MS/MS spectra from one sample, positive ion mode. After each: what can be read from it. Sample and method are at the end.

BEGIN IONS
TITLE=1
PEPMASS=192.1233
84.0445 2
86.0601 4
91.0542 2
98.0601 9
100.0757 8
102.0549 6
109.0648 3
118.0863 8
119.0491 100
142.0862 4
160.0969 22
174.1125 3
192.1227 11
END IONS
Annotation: Likely formula C8H17NO4 ([M+H]+, ion C8H18NO4+). Elutes at 40 s.

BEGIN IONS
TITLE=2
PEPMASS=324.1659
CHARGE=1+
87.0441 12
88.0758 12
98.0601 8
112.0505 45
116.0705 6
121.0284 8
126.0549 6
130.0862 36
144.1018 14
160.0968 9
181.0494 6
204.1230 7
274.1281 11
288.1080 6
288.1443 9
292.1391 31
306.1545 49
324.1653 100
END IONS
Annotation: Likely formula C13H25NO8 ([M+H]+, ion C13H26NO8+). This scan alone may not settle the call. Elutes at 41 s.
Peak assignments: 87.0441 C4H7O2+; 88.0758 C4H10NO+; 98.0601 C5H8NO+; 116.0705 C5H10NO2+; 121.0284 C7H5O2+; 126.0549 C6H8NO2+; 130.0862 C6H12NO2+; 144.1018 C7H14NO2+; 160.0968 C7H14NO3+; 204.1230 C9H18NO4+; 274.1281 C12H20NO6+; 288.1443 C13H22NO6+; 292.1391 C12H22NO7+; 306.1545 C13H24NO7+; 324.1653 precursor

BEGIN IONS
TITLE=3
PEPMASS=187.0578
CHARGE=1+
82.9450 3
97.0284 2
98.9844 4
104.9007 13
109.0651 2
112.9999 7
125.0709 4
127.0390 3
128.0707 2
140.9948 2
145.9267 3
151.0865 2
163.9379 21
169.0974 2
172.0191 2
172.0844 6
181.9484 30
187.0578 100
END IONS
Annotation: Tentative composition C6H12NaO5+. Elutes at 43 s.

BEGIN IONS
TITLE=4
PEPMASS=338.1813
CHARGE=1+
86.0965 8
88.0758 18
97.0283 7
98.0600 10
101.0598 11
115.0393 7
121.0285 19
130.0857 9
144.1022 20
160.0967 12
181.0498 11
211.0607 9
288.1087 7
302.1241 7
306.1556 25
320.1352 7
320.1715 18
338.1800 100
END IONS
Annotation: Likely formula C14H27NO8 ([M+H]+, ion C14H28NO8+). Elutes at 44 s.
Peak assignments: 86.0965 C5H12N+; 88.0758 C4H10NO+; 97.0283 C5H5O2+; 98.0600 C5H8NO+; 101.0598 C5H9O2+; 115.0393 C5H7O3+; 121.0285 C7H5O2+; 130.0857 C6H12NO2+; 144.1022 C7H14NO2+; 160.0967 C7H14NO3+; 181.0498 C9H9O4+; 306.1556 C13H24NO7+; 320.1715 C14H26NO7+; 338.1800 precursor

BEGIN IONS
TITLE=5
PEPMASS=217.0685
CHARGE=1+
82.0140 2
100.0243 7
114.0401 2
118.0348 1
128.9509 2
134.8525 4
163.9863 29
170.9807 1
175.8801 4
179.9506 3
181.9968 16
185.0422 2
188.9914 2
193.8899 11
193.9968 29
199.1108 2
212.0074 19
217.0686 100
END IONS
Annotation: Tentative composition C7H14NaO6+. Another ion of the same compound would help confirm this. Much of the strong signal is not assigned to this ion. Elutes at 46 s.

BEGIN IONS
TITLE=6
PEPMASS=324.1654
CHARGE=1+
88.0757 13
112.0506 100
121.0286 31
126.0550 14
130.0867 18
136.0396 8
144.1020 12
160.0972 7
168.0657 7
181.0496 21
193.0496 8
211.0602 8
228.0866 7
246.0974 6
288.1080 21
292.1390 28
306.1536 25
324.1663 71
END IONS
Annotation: The ion is C13H26NO8+. This scan alone may not settle the call. Elutes at 47 s.

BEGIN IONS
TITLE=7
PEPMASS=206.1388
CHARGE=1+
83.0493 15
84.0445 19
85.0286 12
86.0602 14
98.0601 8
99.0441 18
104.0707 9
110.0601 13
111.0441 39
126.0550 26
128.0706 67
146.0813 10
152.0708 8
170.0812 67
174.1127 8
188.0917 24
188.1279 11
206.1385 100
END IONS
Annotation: The ion is C9H20NO4+. Elutes at 47 s.
Peak assignments: 83.0493 C5H7O+; 84.0445 C4H6NO+; 85.0286 C4H5O2+; 86.0602 C4H8NO+; 98.0601 C5H8NO+; 99.0441 C5H7O2+; 104.0707 C4H10NO2+; 110.0601 C6H8NO+; 111.0441 C6H7O2+; 126.0550 C6H8NO2+; 128.0706 C6H10NO2+; 146.0813 C6H12NO3+; 174.1127 C8H16NO3+; 188.1279 C9H18NO3+; 206.1385 precursor

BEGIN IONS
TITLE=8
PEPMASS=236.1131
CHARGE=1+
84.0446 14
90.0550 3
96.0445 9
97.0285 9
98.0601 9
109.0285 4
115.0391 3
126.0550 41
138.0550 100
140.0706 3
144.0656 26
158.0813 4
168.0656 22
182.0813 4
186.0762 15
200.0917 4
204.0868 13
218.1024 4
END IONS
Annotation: [M+H]+ of C9H17NO6; probably Methyl 2-acetamido-2-deoxy-glucopyranoside, COC1OC(CO)C(O)C(O)C1NC(C)=O or a near isomer. Class: Organooxygen compounds. Elutes at 51 s.
Peak assignments: 84.0446 C4H6NO+; 96.0445 C5H6NO+; 97.0285 C5H5O2+; 98.0601 C5H8NO+; 109.0285 C6H5O2+; 126.0550 C6H8NO2+; 138.0550 C7H8NO2+; 144.0656 C6H10NO3+; 168.0656 C8H10NO3+; 182.0813 C9H12NO3+; 186.0762 C8H12NO4+; 204.0868 C8H14NO5+

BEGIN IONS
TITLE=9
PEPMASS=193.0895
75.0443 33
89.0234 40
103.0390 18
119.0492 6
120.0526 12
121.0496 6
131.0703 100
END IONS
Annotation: Likely formula C8H17O3S ([M]+, ion C8H17O3S+). Elutes at 56 s.
Candidates for C8H17O3S [M]+, with the chance of each: 12% COC(=O)C(O)CCC[S+](C)C (in silico); 3% COC(=O)C(CC[S+](C)C)OC (in silico); 85% none of these
Peak assignments: 75.0443 C3H7O2+; 89.0234 C3H5O3+; 103.0390 C4H7O3+; 131.0703 C6H11O3+

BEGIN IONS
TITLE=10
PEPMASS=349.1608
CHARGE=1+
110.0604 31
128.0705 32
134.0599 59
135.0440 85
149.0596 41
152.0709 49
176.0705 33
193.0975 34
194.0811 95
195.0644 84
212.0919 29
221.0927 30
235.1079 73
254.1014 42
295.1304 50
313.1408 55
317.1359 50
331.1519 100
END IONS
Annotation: Likely formula C14H24N2O8 ([M+H]+, ion C14H25N2O8+). Elutes at 66 s.
Peak assignments: 110.0604 C6H8NO+; 128.0705 C6H10NO2+; 134.0599 C8H8NO+; 135.0440 C8H7O2+; 149.0596 C9H9O2+; 152.0709 C8H10NO2+; 176.0705 C10H10NO2+; 212.0919 C10H14NO4+; 221.0927 C11H13N2O3+; 235.1079 C12H15N2O3+; 254.1014 C12H16NO5+

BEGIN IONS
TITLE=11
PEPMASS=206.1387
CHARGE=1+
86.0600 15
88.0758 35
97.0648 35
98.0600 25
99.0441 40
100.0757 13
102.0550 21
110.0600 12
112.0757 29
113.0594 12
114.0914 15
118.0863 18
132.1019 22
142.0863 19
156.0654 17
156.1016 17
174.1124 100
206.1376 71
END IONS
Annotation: Likely formula C9H19NO4 ([M+H]+, ion C9H20NO4+). Elutes at 74 s.
Peak assignments: 86.0600 C4H8NO+; 88.0758 C4H10NO+; 97.0648 C6H9O+; 98.0600 C5H8NO+; 99.0441 C5H7O2+; 100.0757 C5H10NO+; 102.0550 C4H8NO2+; 110.0600 C6H8NO+; 112.0757 C6H10NO+; 113.0594 C6H9O2+; 114.0914 C6H12NO+; 118.0863 C5H12NO2+; 132.1019 C6H14NO2+; 142.0863 C7H12NO2+; 156.1016 C8H14NO2+; 174.1124 C8H16NO3+; 206.1376 precursor

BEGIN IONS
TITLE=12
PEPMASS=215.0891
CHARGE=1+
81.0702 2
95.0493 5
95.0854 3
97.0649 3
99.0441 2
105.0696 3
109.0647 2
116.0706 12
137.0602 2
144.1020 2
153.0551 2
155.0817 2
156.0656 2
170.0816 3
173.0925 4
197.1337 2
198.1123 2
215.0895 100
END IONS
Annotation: Likely formula C8H16O5 ([M+Na]+, ion C8H16NaO5+). Elutes at 77 s.

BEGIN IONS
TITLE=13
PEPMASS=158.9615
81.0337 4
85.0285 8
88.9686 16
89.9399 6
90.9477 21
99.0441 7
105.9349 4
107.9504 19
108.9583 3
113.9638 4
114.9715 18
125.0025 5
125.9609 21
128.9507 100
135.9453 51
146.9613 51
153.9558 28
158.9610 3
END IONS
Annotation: Reads as inorganic or metal-containing ion. Elutes at 78 s.

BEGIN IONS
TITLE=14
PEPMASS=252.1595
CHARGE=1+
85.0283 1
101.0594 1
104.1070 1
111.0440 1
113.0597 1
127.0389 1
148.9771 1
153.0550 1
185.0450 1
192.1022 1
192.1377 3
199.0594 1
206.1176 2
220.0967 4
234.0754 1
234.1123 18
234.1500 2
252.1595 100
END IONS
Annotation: Tentative composition C14H22NO3+. Elutes at 80 s.

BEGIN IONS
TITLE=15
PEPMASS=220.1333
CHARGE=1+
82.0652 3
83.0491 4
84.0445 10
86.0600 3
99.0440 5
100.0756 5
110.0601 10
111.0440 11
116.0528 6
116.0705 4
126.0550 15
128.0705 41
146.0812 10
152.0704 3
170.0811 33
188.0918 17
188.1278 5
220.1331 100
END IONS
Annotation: Likely formula C13H17NO2 ([M+H]+, ion C13H18NO2+). Elutes at 81 s.
Peak assignments: 82.0652 C5H8N+; 83.0491 C5H7O+; 84.0445 C4H6NO+; 86.0600 C4H8NO+; 99.0440 C5H7O2+; 100.0756 C5H10NO+; 110.0601 C6H8NO+; 111.0440 C6H7O2+; 116.0705 C5H10NO2+; 126.0550 C6H8NO2+; 128.0705 C6H10NO2+; 152.0704 C8H10NO2+; 220.1331 precursor

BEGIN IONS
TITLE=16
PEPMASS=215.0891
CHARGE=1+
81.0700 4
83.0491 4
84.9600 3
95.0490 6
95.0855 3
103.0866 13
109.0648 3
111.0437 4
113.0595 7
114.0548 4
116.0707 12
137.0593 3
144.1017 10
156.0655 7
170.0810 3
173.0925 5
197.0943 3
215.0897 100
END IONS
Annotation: Tentative composition C8H16NaO5+. This scan alone may not settle the call. Elutes at 83 s.

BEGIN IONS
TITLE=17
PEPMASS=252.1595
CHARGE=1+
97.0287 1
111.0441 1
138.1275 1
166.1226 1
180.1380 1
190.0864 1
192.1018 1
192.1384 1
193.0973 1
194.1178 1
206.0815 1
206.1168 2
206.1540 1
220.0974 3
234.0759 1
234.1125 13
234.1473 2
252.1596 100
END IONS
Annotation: Tentative composition C14H22NO3+. Elutes at 86 s.

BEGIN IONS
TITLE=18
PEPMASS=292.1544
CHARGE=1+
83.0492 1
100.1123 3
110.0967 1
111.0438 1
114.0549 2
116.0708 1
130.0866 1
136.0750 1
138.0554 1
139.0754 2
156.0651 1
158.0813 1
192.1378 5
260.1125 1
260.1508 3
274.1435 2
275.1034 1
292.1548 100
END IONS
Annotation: Tentative composition C16H22NO4+. Elutes at 88 s.
Peak assignments: 83.0492 C5H7O+; 100.1123 C6H14N+; 110.0967 C7H12N+; 111.0438 C6H7O2+; 114.0549 C5H8NO2+; 116.0708 C5H10NO2+; 130.0866 C6H12NO2+; 136.0750 C8H10NO+; 138.0554 C7H8NO2+; 139.0754 C8H11O2+; 156.0651 C7H10NO3+; 158.0813 C7H12NO3+; 192.1378 C12H18NO+; 274.1435 C16H20NO3+; 292.1548 precursor

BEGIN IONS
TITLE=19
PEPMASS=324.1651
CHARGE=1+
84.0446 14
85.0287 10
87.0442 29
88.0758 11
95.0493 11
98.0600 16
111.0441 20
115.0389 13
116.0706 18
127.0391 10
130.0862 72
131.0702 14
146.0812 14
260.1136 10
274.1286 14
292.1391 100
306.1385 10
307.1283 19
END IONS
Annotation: Tentative composition C13H26NO8+. Elutes at 89 s.
Peak assignments: 84.0446 C4H6NO+; 85.0287 C4H5O2+; 87.0442 C4H7O2+; 88.0758 C4H10NO+; 95.0493 C6H7O+; 98.0600 C5H8NO+; 111.0441 C6H7O2+; 115.0389 C5H7O3+; 116.0706 C5H10NO2+; 127.0391 C6H7O3+; 130.0862 C6H12NO2+; 131.0702 C6H11O3+; 146.0812 C6H12NO3+; 260.1136 C11H18NO6+; 274.1286 C12H20NO6+; 292.1391 C12H22NO7+

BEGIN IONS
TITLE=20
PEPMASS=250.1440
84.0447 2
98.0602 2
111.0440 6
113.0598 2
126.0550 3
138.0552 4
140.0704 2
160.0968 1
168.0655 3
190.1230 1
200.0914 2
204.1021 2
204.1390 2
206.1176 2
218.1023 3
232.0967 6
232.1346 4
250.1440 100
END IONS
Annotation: The ion is C14H20NO3+. Elutes at 91 s.
Peak assignments: 84.0447 C4H6NO+; 98.0602 C5H8NO+; 111.0440 C6H7O2+; 113.0598 C6H9O2+; 126.0550 C6H8NO2+; 138.0552 C7H8NO2+; 140.0704 C7H10NO2+; 160.0968 C7H14NO3+; 168.0655 C8H10NO3+; 190.1230 C12H16NO+; 204.1021 C12H14NO2+; 204.1390 C13H18NO+; 206.1176 C12H16NO2+; 250.1440 precursor

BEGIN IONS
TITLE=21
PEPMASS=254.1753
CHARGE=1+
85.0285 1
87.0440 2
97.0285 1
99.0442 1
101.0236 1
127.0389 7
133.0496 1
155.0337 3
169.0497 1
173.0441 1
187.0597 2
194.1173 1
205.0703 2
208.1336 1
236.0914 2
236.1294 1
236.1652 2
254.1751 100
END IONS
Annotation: Tentative composition C14H24NO3+. Elutes at 93 s.
Peak assignments: 85.0285 C4H5O2+; 87.0440 C4H7O2+; 97.0285 C5H5O2+; 99.0442 C5H7O2+; 101.0236 C4H5O3+; 127.0389 C6H7O3+; 194.1173 C11H16NO2+; 208.1336 C12H18NO2+; 236.1652 C14H22NO2+; 254.1751 precursor

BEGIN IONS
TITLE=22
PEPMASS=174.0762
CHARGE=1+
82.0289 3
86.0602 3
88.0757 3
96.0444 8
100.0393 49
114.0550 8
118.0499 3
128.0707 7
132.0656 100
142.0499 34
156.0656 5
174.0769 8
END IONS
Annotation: Likely formula C7H11NO4 ([M+H]+, ion C7H12NO4+). Elutes at 95 s.
Peak assignments: 96.0444 C5H6NO+; 100.0393 C4H6NO2+; 114.0550 C5H8NO2+; 128.0707 C6H10NO2+; 132.0656 C5H10NO3+; 142.0499 C6H8NO3+; 156.0656 C7H10NO3+; 174.0769 precursor

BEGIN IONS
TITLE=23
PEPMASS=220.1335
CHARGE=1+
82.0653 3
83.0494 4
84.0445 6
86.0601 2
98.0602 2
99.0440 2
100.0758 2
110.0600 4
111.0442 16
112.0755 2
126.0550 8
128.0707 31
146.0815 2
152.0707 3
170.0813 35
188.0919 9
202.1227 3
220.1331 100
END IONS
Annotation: Likely formula C13H17NO2 ([M+H]+, ion C13H18NO2+). Elutes at 96 s.
Peak assignments: 82.0653 C5H8N+; 83.0494 C5H7O+; 84.0445 C4H6NO+; 86.0601 C4H8NO+; 98.0602 C5H8NO+; 99.0440 C5H7O2+; 100.0758 C5H10NO+; 110.0600 C6H8NO+; 111.0442 C6H7O2+; 112.0755 C6H10NO+; 126.0550 C6H8NO2+; 128.0707 C6H10NO2+; 152.0707 C8H10NO2+; 202.1227 C13H16NO+; 220.1331 precursor

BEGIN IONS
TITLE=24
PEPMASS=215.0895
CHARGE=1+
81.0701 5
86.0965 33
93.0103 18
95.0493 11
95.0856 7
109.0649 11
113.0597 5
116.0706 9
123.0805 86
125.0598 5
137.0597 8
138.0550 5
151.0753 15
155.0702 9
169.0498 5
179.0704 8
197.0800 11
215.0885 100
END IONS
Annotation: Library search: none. No confident formula. Neutral losses: H2O to 197.0800. Fragments with one fitting formula: 169.0498 C8H9O4+, 155.0702 C8H11O3+, 138.0550 C7H8NO2+, 125.0598 C7H9O2+, 123.0805 C8H11O+, 113.0597 C6H9O2+, 109.0649 C7H9O+, 95.0856 C7H11+. Elutes at 96 s.

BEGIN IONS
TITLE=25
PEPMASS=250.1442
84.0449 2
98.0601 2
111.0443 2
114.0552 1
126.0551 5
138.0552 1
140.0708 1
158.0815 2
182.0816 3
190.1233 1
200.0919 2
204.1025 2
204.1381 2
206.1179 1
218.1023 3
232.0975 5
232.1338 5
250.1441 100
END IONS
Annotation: The ion is C14H20NO3+. Elutes at 97 s.
Peak assignments: 84.0449 C4H6NO+; 98.0601 C5H8NO+; 111.0443 C6H7O2+; 114.0552 C5H8NO2+; 126.0551 C6H8NO2+; 138.0552 C7H8NO2+; 140.0708 C7H10NO2+; 158.0815 C7H12NO3+; 182.0816 C9H12NO3+; 190.1233 C12H16NO+; 204.1025 C12H14NO2+; 204.1381 C13H18NO+; 206.1179 C12H16NO2+; 232.1338 C14H18NO2+; 250.1441 precursor

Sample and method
Source given for the study: environmental samples
Acquired on: Q Exactive
Study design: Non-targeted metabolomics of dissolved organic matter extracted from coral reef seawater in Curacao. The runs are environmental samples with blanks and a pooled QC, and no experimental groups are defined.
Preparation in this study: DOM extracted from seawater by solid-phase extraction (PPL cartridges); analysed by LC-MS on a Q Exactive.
Setting: coral reef
Method: Q Exactive LC-MS
Material: coral reef seawater dissolved organic matter
Extract: solid-phase extraction (PPL)
Project: DOM - Curacao Coral Reef
Accession: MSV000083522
